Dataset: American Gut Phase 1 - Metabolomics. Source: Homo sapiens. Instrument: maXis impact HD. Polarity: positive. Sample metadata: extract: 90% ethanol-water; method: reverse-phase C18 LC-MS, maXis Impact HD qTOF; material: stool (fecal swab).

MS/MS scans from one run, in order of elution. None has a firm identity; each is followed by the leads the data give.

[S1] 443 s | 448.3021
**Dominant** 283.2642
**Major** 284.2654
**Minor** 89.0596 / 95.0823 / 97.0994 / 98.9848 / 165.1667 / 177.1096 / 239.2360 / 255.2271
Fragments with one fitting formula: 89.0596 C4H9O2+. No formula scored well. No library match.

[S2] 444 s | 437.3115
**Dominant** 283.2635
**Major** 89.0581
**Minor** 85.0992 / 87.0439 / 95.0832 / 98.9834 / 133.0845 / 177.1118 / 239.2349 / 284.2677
Tentative composition C22H45O8+. A better scan would help confirm this.
Peak formulas, by exact mass: m/z 87.0439 C4H7O2+; m/z 177.1118 C8H17O4+; m/z 283.2635 C18H35O2+ (loss of C4H10O6)

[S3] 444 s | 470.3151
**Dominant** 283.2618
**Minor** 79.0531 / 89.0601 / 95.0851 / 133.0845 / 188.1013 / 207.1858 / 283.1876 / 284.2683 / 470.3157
Fragments with one fitting formula: 95.0851 C7H11+, 89.0601 C4H9O2+. No formula scored well. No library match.

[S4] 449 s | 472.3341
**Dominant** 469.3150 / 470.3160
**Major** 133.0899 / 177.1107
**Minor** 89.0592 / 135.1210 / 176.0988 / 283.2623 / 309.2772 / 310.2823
Mass differences fit C6H10O5 to 310.2823. Fragments with one fitting formula: 89.0592 C4H9O2+. Possible markers: 89.0592 (polyethylene glycol unit). No formula scored well. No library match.

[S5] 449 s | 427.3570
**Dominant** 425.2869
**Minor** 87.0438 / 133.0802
The ion is C29H47O2+. A better scan would help confirm this. Much of the strong signal is not assigned to this ion.

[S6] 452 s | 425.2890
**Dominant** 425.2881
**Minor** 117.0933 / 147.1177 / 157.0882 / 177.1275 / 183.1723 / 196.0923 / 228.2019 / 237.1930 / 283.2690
Tentative composition C22H42NaO6+. A better scan would help confirm this.

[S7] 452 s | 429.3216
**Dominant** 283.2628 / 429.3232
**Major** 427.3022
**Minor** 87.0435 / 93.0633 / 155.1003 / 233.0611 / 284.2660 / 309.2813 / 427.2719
Tentative composition C24H45O6+.
Peak formulas, by exact mass: m/z 87.0435 C4H7O2+; m/z 283.2628 C18H35O2+ (loss of C6H10O4); m/z 429.3232 C24H45O6+ (precursor)

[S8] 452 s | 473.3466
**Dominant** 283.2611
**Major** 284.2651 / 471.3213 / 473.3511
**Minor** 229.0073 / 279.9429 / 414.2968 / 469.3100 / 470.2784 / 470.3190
Tentative composition C26H49O7+. Another ion of the same compound would help confirm this.
Peak formulas, by exact mass: m/z 283.2611 C18H35O2+ (loss of C8H14O5); m/z 473.3511 C26H49O7+ (precursor)
